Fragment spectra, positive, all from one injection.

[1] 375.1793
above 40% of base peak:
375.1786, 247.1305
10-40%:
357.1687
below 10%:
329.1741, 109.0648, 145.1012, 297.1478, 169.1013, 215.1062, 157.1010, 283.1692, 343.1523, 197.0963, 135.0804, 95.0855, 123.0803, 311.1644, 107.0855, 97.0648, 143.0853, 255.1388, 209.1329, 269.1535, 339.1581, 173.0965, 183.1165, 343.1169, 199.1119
Ion formula C21H27O6+; adduct and structure open. A better scan would help confirm this. Observed at 7.7 min.
Peaks:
  95.0855 C7H11+
  97.0648 C6H9O+
  107.0855 C8H11+
  109.0648 C7H9O+
  135.0804 C9H11O+
  143.0853 C11H11+
  145.1012 C11H13+
  157.1010 C12H13+
  169.1013 C13H13+
  173.0965 C12H13O+
  183.1165 C14H15+
  197.0963 C14H13O+
  199.1119 C14H15O+
  209.1329 C16H17+
  215.1062 C14H15O2+
  255.1388 C17H19O2+
  269.1535 C18H21O2+
  283.1692 C19H23O2+ (loss of C2H4O4)
  297.1478 C19H21O3+ (loss of C2H6O3)
  311.1644 C20H23O3+ (loss of CH2O2 + H2O)
  329.1741 C20H25O4+ (loss of CH2O2)
  375.1786 C21H27O6+ (precursor)

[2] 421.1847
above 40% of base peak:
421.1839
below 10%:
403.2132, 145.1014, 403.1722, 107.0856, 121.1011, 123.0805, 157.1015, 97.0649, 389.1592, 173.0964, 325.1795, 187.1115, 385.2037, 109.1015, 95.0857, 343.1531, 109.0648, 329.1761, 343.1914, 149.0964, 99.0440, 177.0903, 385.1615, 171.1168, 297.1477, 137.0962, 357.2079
Ion C22H29O8+, likely [M+H]+ of C22H28O8; structure open. A better scan would help confirm this. Observed at 7.7 min.
Peaks:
  95.0857 C7H11+
  97.0649 C6H9O+
  99.0440 C5H7O2+
  107.0856 C8H11+
  109.0648 C7H9O+
  109.1015 C8H13+
  121.1011 C9H13+
  137.0962 C9H13O+
  145.1014 C11H13+
  149.0964 C10H13O+
  157.1015 C12H13+
  171.1168 C13H15+
  173.0964 C12H13O+
  177.0903 C11H13O2+
  187.1115 C13H15O+
  325.1795 C21H25O3+ (loss of CH4O5)
  343.1914 C21H27O4+ (loss of CH2O4)
  389.1592 C21H25O7+ (loss of CH4O)
  421.1839 C22H29O8+ (precursor)

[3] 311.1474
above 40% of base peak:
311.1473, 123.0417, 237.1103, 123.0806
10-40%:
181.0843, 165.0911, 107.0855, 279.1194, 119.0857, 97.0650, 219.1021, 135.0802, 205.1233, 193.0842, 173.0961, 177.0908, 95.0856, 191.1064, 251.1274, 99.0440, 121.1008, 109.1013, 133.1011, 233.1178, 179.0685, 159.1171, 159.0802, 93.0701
Ion formula probably C14H24NaO6+. Observed at 7.7 min.
Peaks:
  93.0701 C7H9+
  95.0856 C7H11+
  97.0650 C6H9O+
  99.0440 C5H7O2+
  107.0855 C8H11+
  109.1013 C8H13+
  119.0857 C9H11+
  121.1008 C9H13+
  123.0417 C5H8NaO2+
  133.1011 C10H13+
  135.0802 C9H11O+
  159.0802 C11H11O+
  159.1171 C12H15+
  165.0911 C10H13O2+
  173.0961 C12H13O+
  177.0908 C11H13O2+
  179.0685 C8H12NaO3+
  181.0843 C8H14NaO3+
  191.1064 C12H15O2+
  193.0842 C9H14NaO3+
  205.1233 C13H17O2+
  219.1021 C13H15O3+ (loss of CH9NaO3)
  233.1178 C14H17O3+ (loss of H7NaO3)
  237.1103 C11H18NaO4+ (loss of C3H6O2)
  251.1274 C14H19O4+ (loss of H5NaO2)
  311.1473 C14H24NaO6+ (precursor)

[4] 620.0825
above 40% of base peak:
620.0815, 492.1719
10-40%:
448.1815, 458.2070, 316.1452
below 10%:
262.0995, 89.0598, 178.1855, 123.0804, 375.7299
Fragments with one fitting formula: 89.0598 C4H9O2+. Observed at 7.8 min.

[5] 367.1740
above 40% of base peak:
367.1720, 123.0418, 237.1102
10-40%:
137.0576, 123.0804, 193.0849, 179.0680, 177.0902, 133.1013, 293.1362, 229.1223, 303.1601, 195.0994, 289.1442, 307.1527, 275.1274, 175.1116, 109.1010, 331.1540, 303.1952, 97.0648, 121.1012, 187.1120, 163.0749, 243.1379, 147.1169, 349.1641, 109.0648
Ion C17H28NaO7+, likely [M+Na]+ of C17H28O7; structure open. A better scan would help confirm this. Observed at 7.8 min.
Peaks:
  97.0648 C6H9O+
  109.0648 C7H9O+
  109.1010 C8H13+
  121.1012 C9H13+
  123.0418 C5H8NaO2+
  133.1013 C10H13+
  137.0576 C6H10NaO2+
  147.1169 C11H15+
  163.0749 C10H11O2+
  175.1116 C12H15O+
  177.0902 C11H13O2+
  179.0680 C8H12NaO3+
  187.1120 C13H15O+
  195.0994 C9H16NaO3+
  229.1223 C15H17O2+
  237.1102 C11H18NaO4+
  243.1379 C16H19O2+
  275.1274 C16H19O4+ (loss of CH9NaO3)
  289.1442 C17H21O4+ (loss of H7NaO3)
  293.1362 C14H22NaO5+ (loss of C3H6O2)
  307.1527 C15H24NaO5+ (loss of C2H4O2)
  367.1720 C17H28NaO7+ (precursor)

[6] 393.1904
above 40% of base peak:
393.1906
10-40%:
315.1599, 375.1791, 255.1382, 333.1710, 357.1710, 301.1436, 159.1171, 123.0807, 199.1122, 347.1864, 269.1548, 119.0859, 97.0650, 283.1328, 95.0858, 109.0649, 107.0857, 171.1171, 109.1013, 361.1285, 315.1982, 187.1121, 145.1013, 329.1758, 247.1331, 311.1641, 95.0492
Ion C21H29O7+, likely [M+H]+ of C21H28O7; structure open. Observed at 7.8 min.
Peaks:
  95.0492 C6H7O+
  95.0858 C7H11+
  97.0650 C6H9O+
  107.0857 C8H11+
  109.0649 C7H9O+
  109.1013 C8H13+
  119.0859 C9H11+
  145.1013 C11H13+
  159.1171 C12H15+
  171.1171 C13H15+
  187.1121 C13H15O+
  199.1122 C14H15O+
  247.1331 C15H19O3+
  255.1382 C17H19O2+
  283.1328 C18H19O3+
  301.1436 C18H21O4+ (loss of C3H8O3)
  311.1641 C20H23O3+ (loss of CH6O4)
  315.1599 C19H23O4+ (loss of C2H6O3)
  329.1758 C20H25O4+ (loss of CH2O2 + H2O)
  347.1864 C20H27O5+ (loss of CH2O2)
  393.1906 C21H29O7+ (precursor)

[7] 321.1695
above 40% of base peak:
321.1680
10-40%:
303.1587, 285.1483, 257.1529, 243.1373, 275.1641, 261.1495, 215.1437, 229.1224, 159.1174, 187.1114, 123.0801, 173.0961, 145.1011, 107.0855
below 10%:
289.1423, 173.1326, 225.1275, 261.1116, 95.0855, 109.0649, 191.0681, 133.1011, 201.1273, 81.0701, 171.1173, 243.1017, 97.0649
Ion C18H25O5+, likely [M+H]+ of C18H24O5; structure open. Observed at 7.8 min.
Peaks:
  81.0701 C6H9+
  95.0855 C7H11+
  97.0649 C6H9O+
  107.0855 C8H11+
  109.0649 C7H9O+
  133.1011 C10H13+
  145.1011 C11H13+
  159.1174 C12H15+
  171.1173 C13H15+
  173.0961 C12H13O+
  173.1326 C13H17+
  187.1114 C13H15O+
  201.1273 C14H17O+
  215.1437 C15H19O+
  225.1275 C16H17O+ (loss of C2H8O4)
  229.1224 C15H17O2+ (loss of C3H8O3)
  243.1017 C15H15O3+ (loss of C3H10O2)
  243.1373 C16H19O2+ (loss of C2H6O3)
  257.1529 C17H21O2+ (loss of CH2O2 + H2O)
  261.1116 C15H17O4+ (loss of C3H8O)
  261.1495 C16H21O3+ (loss of C2H4O2)
  275.1641 C17H23O3+ (loss of CH2O2)
  285.1483 C18H21O3+ (loss of 2 H2O)
  303.1587 C18H23O4+ (loss of H2O)
  321.1680 C18H25O5+ (precursor)

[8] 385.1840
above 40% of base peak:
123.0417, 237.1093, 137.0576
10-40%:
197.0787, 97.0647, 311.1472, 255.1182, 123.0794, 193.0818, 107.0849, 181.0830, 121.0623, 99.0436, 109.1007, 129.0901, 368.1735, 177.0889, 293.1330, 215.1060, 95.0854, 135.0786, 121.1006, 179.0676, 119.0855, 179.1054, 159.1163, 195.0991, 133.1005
Ion formula probably C17H30NaO8+. Observed at 7.8 min.
Peaks:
  95.0854 C7H11+
  97.0647 C6H9O+
  99.0436 C5H7O2+
  107.0849 C8H11+
  109.1007 C8H13+
  119.0855 C9H11+
  121.0623 C6H10NaO+
  121.1006 C9H13+
  123.0417 C5H8NaO2+
  129.0901 C7H13O2+
  133.1005 C10H13+
  135.0786 C7H12NaO+
  137.0576 C6H10NaO2+
  159.1163 C12H15+
  177.0889 C9H14NaO2+
  179.0676 C8H12NaO3+
  181.0830 C8H14NaO3+
  195.0991 C9H16NaO3+
  197.0787 C8H14NaO4+
  215.1060 C14H15O2+
  237.1093 C11H18NaO4+
  311.1472 C14H24NaO6+ (loss of C3H6O2)

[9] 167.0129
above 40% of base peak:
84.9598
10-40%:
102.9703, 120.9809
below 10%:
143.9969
Reads as inorganic or metal-containing ion. Observed at 7.8 min.

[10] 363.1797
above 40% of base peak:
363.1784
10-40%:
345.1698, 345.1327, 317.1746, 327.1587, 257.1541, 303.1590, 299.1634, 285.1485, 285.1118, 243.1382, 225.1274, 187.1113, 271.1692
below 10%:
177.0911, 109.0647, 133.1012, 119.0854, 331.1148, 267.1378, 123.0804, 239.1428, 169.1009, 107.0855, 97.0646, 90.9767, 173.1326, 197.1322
Ion C20H27O6+, likely [M+H]+ of C20H26O6; structure open. Observed at 7.8 min.
Peaks:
  97.0646 C6H9O+
  107.0855 C8H11+
  109.0647 C7H9O+
  119.0854 C9H11+
  133.1012 C10H13+
  169.1009 C13H13+
  173.1326 C13H17+
  177.0911 C11H13O2+
  187.1113 C13H15O+
  197.1322 C15H17+
  225.1274 C16H17O+
  239.1428 C17H19O+
  243.1382 C16H19O2+
  257.1541 C17H21O2+
  267.1378 C18H19O2+ (loss of C2H8O4)
  271.1692 C18H23O2+ (loss of C2H4O4)
  285.1118 C17H17O4+ (loss of C3H10O2)
  285.1485 C18H21O3+ (loss of C2H6O3)
  299.1634 C19H23O3+ (loss of CH2O2 + H2O)
  303.1590 C18H23O4+ (loss of C2H4O2)
  317.1746 C19H25O4+ (loss of CH2O2)
  327.1587 C20H23O4+ (loss of 2 H2O)
  345.1698 C20H25O5+ (loss of H2O)
  363.1784 C20H27O6+ (precursor)

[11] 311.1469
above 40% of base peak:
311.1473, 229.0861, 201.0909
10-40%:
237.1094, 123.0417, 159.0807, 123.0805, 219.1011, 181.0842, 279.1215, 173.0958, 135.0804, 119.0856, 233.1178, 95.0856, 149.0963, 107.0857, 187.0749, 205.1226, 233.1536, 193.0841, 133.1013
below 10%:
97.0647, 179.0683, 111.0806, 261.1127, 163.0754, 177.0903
Ion formula probably C14H24NaO6+. A better scan would help confirm this. Observed at 7.9 min.
Peaks:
  95.0856 C7H11+
  97.0647 C6H9O+
  107.0857 C8H11+
  111.0806 C7H11O+
  119.0856 C9H11+
  123.0417 C5H8NaO2+
  133.1013 C10H13+
  135.0804 C9H11O+
  149.0963 C10H13O+
  159.0807 C11H11O+
  163.0754 C10H11O2+
  173.0958 C12H13O+
  177.0903 C11H13O2+
  179.0683 C8H12NaO3+
  181.0842 C8H14NaO3+
  187.0749 C12H11O2+
  193.0841 C9H14NaO3+
  201.0909 C13H13O2+
  205.1226 C13H17O2+
  219.1011 C13H15O3+ (loss of CH9NaO3)
  233.1178 C14H17O3+ (loss of H7NaO3)
  237.1094 C11H18NaO4+ (loss of C3H6O2)
  311.1473 C14H24NaO6+ (precursor)

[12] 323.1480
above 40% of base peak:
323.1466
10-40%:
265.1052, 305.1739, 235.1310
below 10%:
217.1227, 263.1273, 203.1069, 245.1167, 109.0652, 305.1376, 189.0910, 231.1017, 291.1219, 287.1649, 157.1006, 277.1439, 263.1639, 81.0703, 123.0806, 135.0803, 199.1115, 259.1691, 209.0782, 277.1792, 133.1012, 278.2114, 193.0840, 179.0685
Ion formula probably C16H20N4NaO2+. Observed at 7.9 min.
Peaks:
  81.0703 C6H9+
  109.0652 C7H9O+
  133.1012 C10H13+
  135.0803 C9H11O+
  157.1006 C12H13+
  179.0685 C8H9N3O2+•
  189.0910 C12H13O2+
  193.0840 C9H11N3O2+•
  199.1115 C14H15O+
  203.1069 C13H15O2+
  217.1227 C14H17O2+
  231.1017 C15H14NNa+•
  235.1310 C12H17N3O2+•
  263.1273 C14H16N4Na+ (loss of C2H4O2)
  265.1052 C13H14N4NaO+ (loss of C3H6O)
  291.1219 C15H16N4NaO+ (loss of CH4O)
  305.1376 C16H18N4NaO+ (loss of H2O)
  323.1466 C16H20N4NaO2+ (precursor)

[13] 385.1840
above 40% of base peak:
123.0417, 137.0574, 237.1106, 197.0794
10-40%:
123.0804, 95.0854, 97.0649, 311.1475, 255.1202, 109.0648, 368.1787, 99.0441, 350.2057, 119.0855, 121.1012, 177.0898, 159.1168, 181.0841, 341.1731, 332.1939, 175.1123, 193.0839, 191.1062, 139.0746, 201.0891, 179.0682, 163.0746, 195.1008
Ion formula probably C17H30NaO8+. Observed at 7.9 min.
Peaks:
  95.0854 C7H11+
  97.0649 C6H9O+
  99.0441 C5H7O2+
  109.0648 C7H9O+
  119.0855 C9H11+
  121.1012 C9H13+
  123.0417 C5H8NaO2+
  137.0574 C6H10NaO2+
  139.0746 C8H11O2+
  159.1168 C12H15+
  163.0746 C10H11O2+
  175.1123 C12H15O+
  179.0682 C8H12NaO3+
  181.0841 C8H14NaO3+
  191.1062 C12H15O2+
  193.0839 C9H14NaO3+
  195.1008 C11H15O3+
  197.0794 C8H14NaO4+
  237.1106 C11H18NaO4+
  255.1202 C11H20NaO5+
  311.1475 C14H24NaO6+ (loss of C3H6O2)

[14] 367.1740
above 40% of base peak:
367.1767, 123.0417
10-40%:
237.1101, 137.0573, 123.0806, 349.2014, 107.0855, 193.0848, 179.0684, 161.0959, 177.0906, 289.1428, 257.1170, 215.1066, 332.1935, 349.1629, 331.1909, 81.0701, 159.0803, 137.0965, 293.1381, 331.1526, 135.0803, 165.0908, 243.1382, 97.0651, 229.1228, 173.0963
Ion formula C19H27O7+; adduct and structure open. A better scan would help confirm this. Observed at 8.0 min.
Peaks:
  81.0701 C6H9+
  97.0651 C6H9O+
  107.0855 C8H11+
  135.0803 C9H11O+
  137.0965 C9H13O+
  159.0803 C11H11O+
  161.0959 C11H13O+
  165.0908 C10H13O2+
  173.0963 C12H13O+
  177.0906 C11H13O2+
  215.1066 C14H15O2+
  229.1228 C15H17O2+
  243.1382 C16H19O2+
  257.1170 C16H17O3+
  289.1428 C17H21O4+ (loss of C2H6O3)
  293.1381 C16H21O5+ (loss of C3H6O2)
  367.1767 C19H27O7+ (precursor)

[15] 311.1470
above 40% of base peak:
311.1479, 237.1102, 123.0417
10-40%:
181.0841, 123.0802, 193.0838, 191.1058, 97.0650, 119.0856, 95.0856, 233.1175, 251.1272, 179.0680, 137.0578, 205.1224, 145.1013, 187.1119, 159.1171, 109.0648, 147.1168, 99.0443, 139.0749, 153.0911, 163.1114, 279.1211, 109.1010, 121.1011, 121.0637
Ion formula probably C14H24NaO6+. Observed at 8.0 min.
Peaks:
  95.0856 C7H11+
  97.0650 C6H9O+
  99.0443 C5H7O2+
  109.0648 C7H9O+
  109.1010 C8H13+
  119.0856 C9H11+
  121.1011 C9H13+
  123.0417 C5H8NaO2+
  137.0578 C6H10NaO2+
  139.0749 C8H11O2+
  145.1013 C11H13+
  147.1168 C11H15+
  153.0911 C9H13O2+
  159.1171 C12H15+
  163.1114 C11H15O+
  179.0680 C8H12NaO3+
  181.0841 C8H14NaO3+
  187.1119 C13H15O+
  191.1058 C12H15O2+
  193.0838 C9H14NaO3+
  205.1224 C13H17O2+
  233.1175 C14H17O3+ (loss of H7NaO3)
  237.1102 C11H18NaO4+ (loss of C3H6O2)
  251.1272 C14H19O4+ (loss of H5NaO2)
  279.1211 C13H20NaO5+ (loss of CH4O)
  311.1479 C14H24NaO6+ (precursor)

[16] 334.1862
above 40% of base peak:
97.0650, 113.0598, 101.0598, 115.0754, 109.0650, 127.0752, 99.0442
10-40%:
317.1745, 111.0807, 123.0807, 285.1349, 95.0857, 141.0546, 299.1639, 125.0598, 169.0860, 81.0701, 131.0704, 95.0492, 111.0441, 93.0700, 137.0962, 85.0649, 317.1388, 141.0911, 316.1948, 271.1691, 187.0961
Ion C15H28NO7+, likely [M+NH4]+ of C15H24O7; structure open. Observed at 8.0 min.
Peaks:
  81.0701 C6H9+
  85.0649 C5H9O+
  93.0700 C7H9+
  95.0492 C6H7O+
  95.0857 C7H11+
  97.0650 C6H9O+
  99.0442 C5H7O2+
  101.0598 C5H9O2+
  109.0650 C7H9O+
  111.0441 C6H7O2+
  111.0807 C7H11O+
  113.0598 C6H9O2+
  115.0754 C6H11O2+
  125.0598 C7H9O2+
  127.0752 C7H11O2+
  131.0704 C6H11O3+
  137.0962 C9H13O+
  141.0546 C7H9O3+
  141.0911 C8H13O2+
  169.0860 C9H13O3+
  187.0961 C9H15O4+

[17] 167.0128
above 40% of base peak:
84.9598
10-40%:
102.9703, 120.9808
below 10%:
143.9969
Reads as inorganic or metal-containing ion. Observed at 8.0 min.

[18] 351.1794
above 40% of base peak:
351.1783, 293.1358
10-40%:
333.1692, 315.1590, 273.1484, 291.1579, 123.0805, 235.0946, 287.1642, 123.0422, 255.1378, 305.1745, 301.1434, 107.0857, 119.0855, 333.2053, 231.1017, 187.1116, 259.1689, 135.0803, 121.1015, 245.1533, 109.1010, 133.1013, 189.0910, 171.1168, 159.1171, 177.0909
Neutral losses: H2O to 333.1692, 2 H2O to 315.1590, C2H4O2 to 291.1579, CH2O2 + H2O to 287.1642. Fragments with one fitting formula: 171.1168 C13H15+, 159.1171 C12H15+, 135.0803 C9H11O+, 133.1013 C10H13+, 121.1015 C9H13+, 119.0855 C9H11+, 109.1010 C8H13+, 107.0857 C8H11+. Observed at 8.0 min.

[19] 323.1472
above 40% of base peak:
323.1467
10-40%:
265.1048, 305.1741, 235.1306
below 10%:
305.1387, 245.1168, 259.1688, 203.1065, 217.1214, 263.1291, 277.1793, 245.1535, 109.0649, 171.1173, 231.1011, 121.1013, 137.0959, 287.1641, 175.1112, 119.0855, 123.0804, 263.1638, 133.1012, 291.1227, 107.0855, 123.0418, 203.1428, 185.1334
Ion formula probably C15H24NaO6+. A better scan would help confirm this. Observed at 8.0 min.
Peaks:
  107.0855 C8H11+
  109.0649 C7H9O+
  119.0855 C9H11+
  121.1013 C9H13+
  123.0418 C5H8NaO2+
  133.1012 C10H13+
  137.0959 C9H13O+
  171.1173 C13H15+
  175.1112 C12H15O+
  185.1334 C14H17+
  203.1065 C13H15O2+
  203.1428 C14H19O+
  231.1011 C14H15O3+ (loss of CH9NaO3)
  235.1306 C12H20NaO3+ (loss of C3H4O3)
  245.1168 C15H17O3+ (loss of H7NaO3)
  265.1048 C12H18NaO5+ (loss of C3H6O)
  323.1467 C15H24NaO6+ (precursor)

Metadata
Source given for the study: environmental samples
Acquired on: Q Exactive
Material: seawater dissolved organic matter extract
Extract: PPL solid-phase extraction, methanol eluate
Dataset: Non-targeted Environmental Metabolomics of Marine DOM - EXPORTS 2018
